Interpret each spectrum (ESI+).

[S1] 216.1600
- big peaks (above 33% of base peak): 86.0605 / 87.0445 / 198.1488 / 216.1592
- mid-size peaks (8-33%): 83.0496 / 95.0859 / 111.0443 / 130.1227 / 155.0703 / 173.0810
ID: Likely formula C11H21NO3 ([M+H]+, ion C11H22NO3+). Confidence 0.79. Eluted at 2.1 min.
Peaks:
- 83.0496 C5H7O+
- 86.0605 C4H8NO+
- 87.0445 C4H7O2+
- 95.0859 C7H11+
- 111.0443 C6H7O2+
- 130.1227 C7H16NO+ (loss of C4H6O2)
- 198.1488 C11H20NO2+ (loss of H2O)
- 216.1592 precursor

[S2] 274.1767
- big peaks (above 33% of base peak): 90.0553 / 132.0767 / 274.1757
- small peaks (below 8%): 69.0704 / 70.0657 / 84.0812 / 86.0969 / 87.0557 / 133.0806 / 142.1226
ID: Candidate ion formulas, none certain: C12H24N3O4+, score 0.56. The first would be C12H23N3O4 as [M+H]+. If C12H24N3O4+: main product ions: 142.1226 C8H16NO+, 132.0767 C4H10N3O2+, 90.0553 C3H8NO2+, 87.0557 C3H7N2O+, 86.0969 C5H12N+, 84.0812 C5H10N+, 70.0657 C4H8N+, 69.0704 C5H9+. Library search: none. Eluted at 2.1 min.

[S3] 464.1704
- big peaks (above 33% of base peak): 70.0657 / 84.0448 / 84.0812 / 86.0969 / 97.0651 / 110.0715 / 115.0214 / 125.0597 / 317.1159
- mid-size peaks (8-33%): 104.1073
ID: Tentative composition C18H30N3O9S+. Confidence 0.69. Eluted at 2.1 min.
Peaks:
- 70.0657 C4H8N+
- 84.0448 C4H6NO+
- 84.0812 C5H10N+
- 86.0969 C5H12N+
- 97.0651 C6H9O+
- 104.1073 C5H14NO+
- 110.0715 C5H8N3+
- 115.0214 C5H7OS+
- 125.0597 C7H9O2+

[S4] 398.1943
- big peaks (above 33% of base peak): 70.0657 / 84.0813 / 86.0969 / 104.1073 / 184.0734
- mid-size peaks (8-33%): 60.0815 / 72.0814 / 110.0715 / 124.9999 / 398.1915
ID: Tentatively the lipid LPC 8:1;O (C16H32NO8P, [M+H]+). Confidence 0.57. Eluted at 2.1 min.
Peaks:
- 60.0815 C3H10N+
- 70.0657 C4H8N+
- 72.0814 C4H10N+
- 84.0813 C5H10N+
- 86.0969 C5H12N+
- 104.1073 C5H14NO+
- 124.9999 C2H6O4P+
- 398.1915 precursor

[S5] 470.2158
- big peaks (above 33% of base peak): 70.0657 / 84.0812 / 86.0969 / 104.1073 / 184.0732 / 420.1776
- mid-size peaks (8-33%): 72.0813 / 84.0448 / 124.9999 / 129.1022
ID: Tentative composition C19H37NO10P+. A better scan would help confirm this. Confidence 0.82. Eluted at 2.1 min.
Peaks:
- 70.0657 C4H8N+
- 72.0813 C4H10N+
- 84.0448 C4H6NO+
- 84.0812 C5H10N+
- 86.0969 C5H12N+
- 104.1073 C5H14NO+
- 124.9999 C2H6O4P+
- 420.1776 C18H31NO8P+ (loss of CH6O2)

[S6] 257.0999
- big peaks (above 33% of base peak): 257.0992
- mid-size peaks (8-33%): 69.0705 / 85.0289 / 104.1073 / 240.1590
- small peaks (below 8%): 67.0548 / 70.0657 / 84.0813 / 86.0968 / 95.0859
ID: Low-mass fragments fit 104.1073 C5H14NO+, 95.0859 C7H11+, 86.0968 C5H12N+, 85.0289 C4H5O2+, 84.0813 C5H10N+, 70.0657 C4H8N+, 69.0705 C5H9+, 67.0548 C5H7+. Formula: undetermined. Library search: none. Eluted at 2.1 min.

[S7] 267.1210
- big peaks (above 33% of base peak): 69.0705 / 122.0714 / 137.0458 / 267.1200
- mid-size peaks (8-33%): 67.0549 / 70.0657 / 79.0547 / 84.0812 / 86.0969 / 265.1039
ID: Low-mass fragments fit 122.0714 C6H8N3+, 86.0969 C5H12N+, 84.0812 C5H10N+, 79.0547 C6H7+, 70.0657 C4H8N+, 69.0705 C5H9+, 67.0549 C5H7+. Formula: undetermined. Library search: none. Eluted at 2.1 min.

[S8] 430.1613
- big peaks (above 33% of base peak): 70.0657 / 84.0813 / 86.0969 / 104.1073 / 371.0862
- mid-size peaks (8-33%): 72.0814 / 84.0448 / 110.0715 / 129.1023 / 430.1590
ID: Low-mass fragments fit 110.0715 C5H8N3+, 104.1073 C5H14NO+, 86.0969 C5H12N+, 84.0813 C5H10N+, 84.0448 C4H6NO+, 72.0814 C4H10N+, 70.0657 C4H8N+. Candidate ion formulas, none certain: C22H28N3O2S2+, score 0.43. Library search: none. Eluted at 2.1 min.

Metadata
Species: Mus musculus
Instrument: Q Exactive
Study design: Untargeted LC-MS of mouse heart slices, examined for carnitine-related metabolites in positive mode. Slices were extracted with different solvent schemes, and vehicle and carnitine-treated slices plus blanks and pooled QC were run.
Latitude and longitude as deposited: 35.19 N, 97.44 W
Treatment: carnitine
Material: heart slices
Method: C8 column, positive mode, Q Exactive
Extract: methanol-water (1:1)
Study: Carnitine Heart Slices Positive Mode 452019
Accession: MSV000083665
